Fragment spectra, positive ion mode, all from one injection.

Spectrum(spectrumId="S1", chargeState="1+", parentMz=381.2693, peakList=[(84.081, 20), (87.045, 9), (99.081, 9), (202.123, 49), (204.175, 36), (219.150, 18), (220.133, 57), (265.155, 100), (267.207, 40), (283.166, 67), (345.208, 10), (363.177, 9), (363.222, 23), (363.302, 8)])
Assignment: Fragments with one fitting formula: 99.081 C6H11O+, 87.045 C4H7O2+, 84.081 C5H10N+. Often a marker: 84.081 (lysine or pipecolate immonium); isomers are possible. tR 6.1 min.

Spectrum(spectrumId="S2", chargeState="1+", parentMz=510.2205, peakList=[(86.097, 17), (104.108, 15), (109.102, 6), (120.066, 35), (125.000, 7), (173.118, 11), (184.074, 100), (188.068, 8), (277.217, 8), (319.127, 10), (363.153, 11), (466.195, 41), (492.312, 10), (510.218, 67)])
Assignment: Fragments with one fitting formula: 173.118 C9H17O3+, 120.066 C4H10NO3+, 109.102 C8H13+, 104.108 C5H14NO+, 86.097 C5H12N+. tR 6.1 min.

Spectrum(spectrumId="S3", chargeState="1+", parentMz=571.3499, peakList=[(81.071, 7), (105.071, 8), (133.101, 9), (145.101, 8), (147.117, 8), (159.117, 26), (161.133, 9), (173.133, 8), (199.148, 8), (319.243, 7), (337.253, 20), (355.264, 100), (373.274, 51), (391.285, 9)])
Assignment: C30H51O10+; most likely C30H50O10 as [M+H]+. No structure assigned. Some main peaks are unassigned, so the spectrum may be mixed. tR 6.1 min.

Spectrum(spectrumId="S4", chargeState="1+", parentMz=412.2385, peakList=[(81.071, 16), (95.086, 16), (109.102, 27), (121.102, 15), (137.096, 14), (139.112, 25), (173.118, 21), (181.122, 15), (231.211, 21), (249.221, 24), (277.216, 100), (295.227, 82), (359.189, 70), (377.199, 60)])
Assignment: C18H38NO7S+; most likely C18H34O7S as [M+NH4]+. No structure assigned. Estimated probability 0.88. tR 6.2 min.
Assigned peaks: 81.071 C6H9+; 95.086 C7H11+; 109.102 C8H13+; 121.102 C9H13+; 137.096 C9H13O+; 139.112 C9H15O+; 173.118 C9H17O3+; 181.122 C11H17O2+; 231.211 C17H27+; 249.221 C17H29O+; 359.189 C18H31O5S+; 377.199 C18H33O6S+

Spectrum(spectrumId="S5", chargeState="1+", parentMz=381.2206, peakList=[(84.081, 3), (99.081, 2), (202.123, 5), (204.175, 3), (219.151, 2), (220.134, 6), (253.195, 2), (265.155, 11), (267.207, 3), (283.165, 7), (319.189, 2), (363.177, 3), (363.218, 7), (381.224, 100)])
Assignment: Fragments with one fitting formula: 99.081 C6H11O+, 84.081 C5H10N+. Often a marker: 84.081 (lysine or pipecolate immonium); isomers are possible. tR 6.2 min.

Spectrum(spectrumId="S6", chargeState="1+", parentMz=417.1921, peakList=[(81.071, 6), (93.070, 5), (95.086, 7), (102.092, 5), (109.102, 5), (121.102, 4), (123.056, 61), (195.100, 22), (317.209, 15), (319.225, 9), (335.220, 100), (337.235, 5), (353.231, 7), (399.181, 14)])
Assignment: C18H34NaO7S+; most likely C18H34O7S as [M+Na]+. No structure assigned. Another ion of the same compound would help confirm this. Estimated probability 0.82. tR 6.2 min.
Assigned peaks: 81.071 C6H9+; 93.070 C7H9+; 95.086 C7H11+; 109.102 C8H13+; 121.102 C9H13+; 195.100 C9H16NaO3+; 319.225 C18H32NaO3+; 335.220 C18H32NaO4+; 337.235 C18H34NaO4+; 353.231 C18H34NaO5+; 399.181 C18H32NaO6S+

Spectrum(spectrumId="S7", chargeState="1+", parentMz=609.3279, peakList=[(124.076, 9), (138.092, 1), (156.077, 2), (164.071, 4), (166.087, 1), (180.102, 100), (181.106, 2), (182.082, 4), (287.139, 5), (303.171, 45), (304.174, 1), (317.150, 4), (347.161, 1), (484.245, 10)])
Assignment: C33H45N4O7+; most likely C33H44N4O7 as [M+H]+. No structure assigned. Class: Tetrapyrroles and derivatives. Estimated probability 0.87. tR 6.2 min.
Assigned peaks: 124.076 C7H10NO+; 180.102 C10H14NO2+; 287.139 C16H19N2O3+; 303.171 C17H23N2O3+; 317.150 C17H21N2O4+; 484.245 C26H34N3O6+
Chance of each structure for C33H44N4O7 [M+H]+: 0.30 CCC1=C(C)C(Cc2[nH]c(Cc3[nH]c(CC4NC(=O)C(C)=C4CCO)c(C)c3CCC(=O)O)c(CCC(=O)O)c2C)NC1=O; 0.04 CC=C1C(=O)NC(Cc2[nH]c(Cc3[nH]c(=CC4NC(=O)C(C)C4CC)c(=CO)c3CCC(=O)O)c(CCC(=O)O)c2C)C1C; 0.04 CCC1C(=O)NC(Cc2[nH]c(Cc3[nH]c(C=C4NC(=O)C(C)C4CC)c(C)c3CCC(=O)O)c(CCC(=O)O)c2C)C1=CO; 0.62 other

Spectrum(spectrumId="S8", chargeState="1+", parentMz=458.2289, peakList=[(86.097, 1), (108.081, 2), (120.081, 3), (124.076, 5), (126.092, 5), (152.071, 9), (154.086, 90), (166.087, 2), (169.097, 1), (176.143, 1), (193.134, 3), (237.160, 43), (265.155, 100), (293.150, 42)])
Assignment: Tentative formulas, best first: C24H32N3O6+ 0.73. Top candidate: [M+H]+ of C24H31N3O6. Assuming C24H32N3O6+: main product ions: 293.150 C15H21N2O4+, 265.155 C14H21N2O3+, 237.160 C13H21N2O2+, 154.086 C8H12NO2+, 152.071 C8H10NO2+, 126.092 C7H12NO+, 124.076 C7H10NO+. tR 6.2 min.

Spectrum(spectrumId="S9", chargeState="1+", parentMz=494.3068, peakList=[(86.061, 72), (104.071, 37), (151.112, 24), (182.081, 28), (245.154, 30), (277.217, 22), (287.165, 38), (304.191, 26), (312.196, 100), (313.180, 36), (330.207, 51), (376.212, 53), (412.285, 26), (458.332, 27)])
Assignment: Losses from the precursor: HCl to 458.332. Fragments with one fitting formula: 104.071 C4H10NO2+, 86.061 C4H8NO+. tR 6.2 min.

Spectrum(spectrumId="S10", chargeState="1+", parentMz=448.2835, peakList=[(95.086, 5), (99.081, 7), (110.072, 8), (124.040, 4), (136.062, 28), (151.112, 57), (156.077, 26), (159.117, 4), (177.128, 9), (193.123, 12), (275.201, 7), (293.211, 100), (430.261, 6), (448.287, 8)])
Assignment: Fragments with one fitting formula: 156.077 C6H10N3O2+, 99.081 C6H11O+. tR 6.2 min.

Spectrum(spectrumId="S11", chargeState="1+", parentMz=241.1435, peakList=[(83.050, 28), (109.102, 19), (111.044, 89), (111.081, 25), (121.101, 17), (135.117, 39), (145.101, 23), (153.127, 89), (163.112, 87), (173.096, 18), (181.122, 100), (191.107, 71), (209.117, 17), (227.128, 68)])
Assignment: C13H21O4+; most likely C13H20O4 as [M+H]+. No structure assigned. Estimated probability 0.72. tR 6.2 min.
Assigned peaks: 83.050 C5H7O+; 109.102 C8H13+; 111.044 C6H7O2+; 111.081 C7H11O+; 121.101 C9H13+; 135.117 C10H15+; 145.101 C11H13+; 153.127 C10H17O+; 163.112 C11H15O+; 173.096 C12H13O+; 181.122 C11H17O2+; 191.107 C12H15O2+; 209.117 C12H17O3+; 227.128 C12H19O4+
Chance of each structure for C13H20O4 [M+H]+: 0.09 methyl 7-(3-hydroxy-5-oxocyclopenten-1-yl)heptanoate, COC(=O)CCCCCCC1=CC(O)CC1=O; 0.09 methyl 7-(2,5-dioxocyclopentyl)heptanoate, COC(=O)CCCCCCC1C(=O)CCC1=O; 0.04 methyl 7-(2-methyl-5-oxo-2H-furan-4-yl)heptanoate, COC(=O)CCCCCCC1=CC(C)OC1=O; 0.04 methyl 7-(4-hydroxy-5-oxocyclopenten-1-yl)heptanoate, COC(=O)CCCCCCC1=CCC(O)C1=O; 0.74 other

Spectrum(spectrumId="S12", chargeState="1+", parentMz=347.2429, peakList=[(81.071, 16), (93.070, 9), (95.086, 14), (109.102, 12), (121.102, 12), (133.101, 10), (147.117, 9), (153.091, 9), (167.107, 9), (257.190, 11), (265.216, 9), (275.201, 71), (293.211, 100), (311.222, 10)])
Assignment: C18H35O6+; most likely C18H34O6 as [M+H]+. No structure assigned. Estimated probability 0.99. tR 6.3 min.
Assigned peaks: 81.071 C6H9+; 93.070 C7H9+; 95.086 C7H11+; 109.102 C8H13+; 121.102 C9H13+; 133.101 C10H13+; 147.117 C11H15+; 153.091 C9H13O2+; 167.107 C10H15O2+; 257.190 C18H25O+; 265.216 C17H29O2+; 275.201 C18H27O2+; 293.211 C18H29O3+; 311.222 C18H31O4+
Chance of each structure for C18H34O6 [M+H]+: 0.30 Phloionic acid, O=C(O)CCCCCCCC(O)C(O)CCCCCCCC(=O)O; 0.70 other

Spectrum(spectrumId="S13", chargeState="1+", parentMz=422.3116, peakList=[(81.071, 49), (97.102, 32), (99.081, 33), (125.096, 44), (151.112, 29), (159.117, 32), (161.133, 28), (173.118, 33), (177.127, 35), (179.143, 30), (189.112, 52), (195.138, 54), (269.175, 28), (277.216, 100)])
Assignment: Probably MG 18:1;O3, C21H40O7, as [M+NH4]+. Estimated probability 0.83. tR 6.3 min.
Assigned peaks: 81.071 C6H9+; 97.102 C7H13+; 99.081 C6H11O+; 125.096 C8H13O+; 151.112 C10H15O+; 159.117 C12H15+; 161.133 C12H17+; 173.118 C9H17O3+; 177.127 C12H17O+; 179.143 C12H19O+; 189.112 C9H17O4+; 195.138 C12H19O2+; 277.216 C18H29O2+

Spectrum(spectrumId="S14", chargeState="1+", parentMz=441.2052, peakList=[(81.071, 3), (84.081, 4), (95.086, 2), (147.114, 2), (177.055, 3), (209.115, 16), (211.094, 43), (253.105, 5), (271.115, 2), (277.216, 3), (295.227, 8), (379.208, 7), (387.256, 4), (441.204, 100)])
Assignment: Fragments with one fitting formula: 95.086 C7H11+, 84.081 C5H10N+, 81.071 C6H9+. tR 6.3 min.

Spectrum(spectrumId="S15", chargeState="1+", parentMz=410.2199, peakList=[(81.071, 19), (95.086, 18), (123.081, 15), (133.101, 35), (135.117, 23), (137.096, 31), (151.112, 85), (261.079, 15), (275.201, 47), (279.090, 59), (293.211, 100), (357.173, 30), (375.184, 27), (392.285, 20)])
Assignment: Losses from the precursor: H2O + NH3 to 375.184. Fragments with one fitting formula: 135.117 C10H15+, 133.101 C10H13+, 123.081 C8H11O+, 95.086 C7H11+, 81.071 C6H9+. tR 6.3 min.

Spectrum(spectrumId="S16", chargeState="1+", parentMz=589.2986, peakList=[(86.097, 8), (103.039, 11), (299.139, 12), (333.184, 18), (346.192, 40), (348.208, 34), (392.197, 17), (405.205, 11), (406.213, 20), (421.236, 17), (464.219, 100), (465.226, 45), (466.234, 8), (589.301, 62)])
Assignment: Fragments with one fitting formula: 103.039 C4H7O3+, 86.097 C5H12N+. tR 6.3 min.

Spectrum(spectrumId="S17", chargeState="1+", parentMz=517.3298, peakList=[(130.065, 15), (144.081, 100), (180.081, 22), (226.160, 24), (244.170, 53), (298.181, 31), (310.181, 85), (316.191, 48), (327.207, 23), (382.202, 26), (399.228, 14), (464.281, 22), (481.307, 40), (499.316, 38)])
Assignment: Tentative formulas, best first: C29H45N2O6+ 0.42. Fragments with one fitting formula: 144.081 C10H10N+, 130.065 C9H8N+. tR 6.3 min.

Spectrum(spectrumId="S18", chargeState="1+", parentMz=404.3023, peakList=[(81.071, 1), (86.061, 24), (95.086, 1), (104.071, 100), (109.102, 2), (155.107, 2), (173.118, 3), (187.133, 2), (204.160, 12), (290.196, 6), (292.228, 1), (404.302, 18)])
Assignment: Best ion formula, uncertain: C21H42NO6+. Another ion of the same compound would help confirm this. Estimated probability 0.65. tR 6.4 min.
Assigned peaks: 86.061 C4H8NO+; 104.071 C4H10NO2+; 204.160 C10H22NO3+; 290.196 C14H28NO5+; 404.302 C21H42NO6+ precursor

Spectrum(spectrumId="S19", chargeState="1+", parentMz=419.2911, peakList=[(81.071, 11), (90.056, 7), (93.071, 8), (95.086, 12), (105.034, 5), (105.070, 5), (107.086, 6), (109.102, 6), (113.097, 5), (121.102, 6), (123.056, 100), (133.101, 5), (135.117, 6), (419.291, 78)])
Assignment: Tentative formulas, best first: C24H39N2O4+ 0.70. Top candidate: [M+H]+ of C24H38N2O4. Assuming C24H39N2O4+: fragment formulas: 135.117 C10H15+, 133.101 C10H13+, 123.056 C6H7N2O+, 121.102 C9H13+, 113.097 C7H13O+, 109.102 C8H13+, 107.086 C8H11+, 105.070 C8H9+, 105.034 C7H5O+, 95.086 C7H11+, 93.071 C7H9+, 90.056 C3H8NO2+, 81.071 C6H9+. tR 6.4 min.

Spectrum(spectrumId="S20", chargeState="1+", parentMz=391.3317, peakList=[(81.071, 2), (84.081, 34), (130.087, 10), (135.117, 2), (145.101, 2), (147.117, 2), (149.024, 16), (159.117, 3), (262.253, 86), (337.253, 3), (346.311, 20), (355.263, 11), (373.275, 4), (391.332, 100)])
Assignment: Tentative formulas, best first: C24H43N2O2+ 0.30. Losses from the precursor: CH3NO to 346.311. Fragments with one fitting formula: 84.081 C5H10N+. Often a marker: 84.081 (lysine or pipecolate immonium); isomers are possible. tR 6.4 min.

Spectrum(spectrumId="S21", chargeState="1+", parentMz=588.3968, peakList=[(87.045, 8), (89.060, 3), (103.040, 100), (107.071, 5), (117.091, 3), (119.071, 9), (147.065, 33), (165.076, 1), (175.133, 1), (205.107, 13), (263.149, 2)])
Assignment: Best ion formula, uncertain: C27H58NO12+. Estimated probability 0.50. tR 6.4 min.
Assigned peaks: 87.045 C4H7O2+; 103.040 C4H7O3+; 107.071 C4H11O3+; 119.071 C5H11O3+; 147.065 C6H11O4+; 205.107 C9H17O5+

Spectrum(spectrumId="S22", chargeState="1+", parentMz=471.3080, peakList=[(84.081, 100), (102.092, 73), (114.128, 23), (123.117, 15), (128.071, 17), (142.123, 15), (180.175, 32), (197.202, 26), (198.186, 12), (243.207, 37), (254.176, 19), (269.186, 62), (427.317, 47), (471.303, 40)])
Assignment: C24H43N2O7+; most likely C24H42N2O7 as [M+H]+. No structure assigned. This scan alone may not settle the call. Estimated probability 0.73. tR 6.4 min.
Assigned peaks: 84.081 C5H10N+; 102.092 C5H12NO+; 114.128 C7H16N+; 123.117 C9H15+; 128.071 C6H10NO2+; 142.123 C8H16NO+; 180.175 C12H22N+; 197.202 C12H25N2+; 198.186 C12H24NO+; 243.207 C13H27N2O2+; 254.176 C14H24NO3+; 269.186 C14H25N2O3+; 427.317 C23H43N2O5+; 471.303 C24H43N2O7+ precursor

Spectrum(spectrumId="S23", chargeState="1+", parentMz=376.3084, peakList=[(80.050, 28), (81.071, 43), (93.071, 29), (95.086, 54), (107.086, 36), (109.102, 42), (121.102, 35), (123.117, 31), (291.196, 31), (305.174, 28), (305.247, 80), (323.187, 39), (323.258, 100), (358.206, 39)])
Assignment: Fragments with one fitting formula: 123.117 C9H15+, 121.102 C9H13+, 109.102 C8H13+, 107.086 C8H11+, 95.086 C7H11+, 93.071 C7H9+, 81.071 C6H9+, 80.050 C5H6N+. tR 6.4 min.

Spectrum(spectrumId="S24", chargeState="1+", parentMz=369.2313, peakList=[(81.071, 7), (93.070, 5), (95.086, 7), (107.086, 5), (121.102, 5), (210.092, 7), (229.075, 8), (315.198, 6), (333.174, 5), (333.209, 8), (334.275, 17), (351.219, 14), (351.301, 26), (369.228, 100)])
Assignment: Fragments with one fitting formula: 121.102 C9H13+, 107.086 C8H11+, 95.086 C7H11+, 93.070 C7H9+, 81.071 C6H9+. tR 6.5 min.

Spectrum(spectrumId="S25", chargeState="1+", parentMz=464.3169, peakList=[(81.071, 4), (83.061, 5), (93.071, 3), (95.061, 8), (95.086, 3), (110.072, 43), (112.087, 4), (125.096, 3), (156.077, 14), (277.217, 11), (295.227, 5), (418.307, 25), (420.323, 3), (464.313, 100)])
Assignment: Fragments with one fitting formula: 156.077 C6H10N3O2+, 125.096 C8H13O+, 95.086 C7H11+, 95.061 C5H7N2+, 93.071 C7H9+, 83.061 C4H7N2+, 81.071 C6H9+. tR 6.5 min.

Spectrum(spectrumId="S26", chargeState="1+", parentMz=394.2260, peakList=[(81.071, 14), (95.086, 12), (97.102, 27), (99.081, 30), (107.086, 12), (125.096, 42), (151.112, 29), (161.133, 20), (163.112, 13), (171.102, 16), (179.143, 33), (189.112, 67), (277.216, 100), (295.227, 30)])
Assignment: Fragments with one fitting formula: 161.133 C12H17+, 125.096 C8H13O+, 107.086 C8H11+, 99.081 C6H11O+, 97.102 C7H13+, 95.086 C7H11+, 81.071 C6H9+. tR 6.5 min.

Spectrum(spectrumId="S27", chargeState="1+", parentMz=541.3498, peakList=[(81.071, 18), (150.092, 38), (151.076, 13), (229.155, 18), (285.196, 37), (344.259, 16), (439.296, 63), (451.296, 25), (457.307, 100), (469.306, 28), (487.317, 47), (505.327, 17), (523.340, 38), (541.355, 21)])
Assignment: Best ion formula, uncertain: C28H49N2O8+. Another ion of the same compound would help confirm this. Estimated probability 0.58. tR 6.5 min.
Assigned peaks: 81.071 C6H9+; 150.092 C9H12NO+; 151.076 C9H11O2+; 229.155 C11H21N2O3+; 285.196 C18H25N2O+; 344.259 C22H34NO2+; 439.296 C27H39N2O3+; 451.296 C28H39N2O3+; 457.307 C27H41N2O4+; 469.306 C28H41N2O4+; 487.317 C28H43N2O5+; 505.327 C28H45N2O6+; 523.340 C28H47N2O7+; 541.355 C28H49N2O8+ precursor

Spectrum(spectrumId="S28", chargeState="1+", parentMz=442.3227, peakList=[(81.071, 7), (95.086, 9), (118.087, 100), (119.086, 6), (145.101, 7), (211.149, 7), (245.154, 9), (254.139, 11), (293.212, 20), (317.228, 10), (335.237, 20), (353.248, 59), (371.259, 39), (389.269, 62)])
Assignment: Fragments with one fitting formula: 145.101 C11H13+, 119.086 C9H11+, 118.087 C5H12NO2+, 95.086 C7H11+, 81.071 C6H9+. tR 6.5 min.

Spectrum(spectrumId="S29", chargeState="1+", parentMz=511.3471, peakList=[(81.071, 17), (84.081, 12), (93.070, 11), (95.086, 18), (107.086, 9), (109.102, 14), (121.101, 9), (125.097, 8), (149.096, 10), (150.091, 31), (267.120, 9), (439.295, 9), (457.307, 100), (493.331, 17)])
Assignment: Fragments with one fitting formula: 149.096 C10H13O+, 125.097 C8H13O+, 121.101 C9H13+, 109.102 C8H13+, 107.086 C8H11+, 95.086 C7H11+, 93.070 C7H9+, 84.081 C5H10N+, 81.071 C6H9+. tR 6.5 min.

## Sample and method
Sample origin: Mus musculus
MS platform: Q Exactive
Preparation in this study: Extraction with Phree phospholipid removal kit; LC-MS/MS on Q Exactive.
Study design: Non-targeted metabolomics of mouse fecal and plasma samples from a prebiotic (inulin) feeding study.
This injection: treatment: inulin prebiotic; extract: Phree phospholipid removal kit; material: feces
Title: Plasma and Fecal Samples
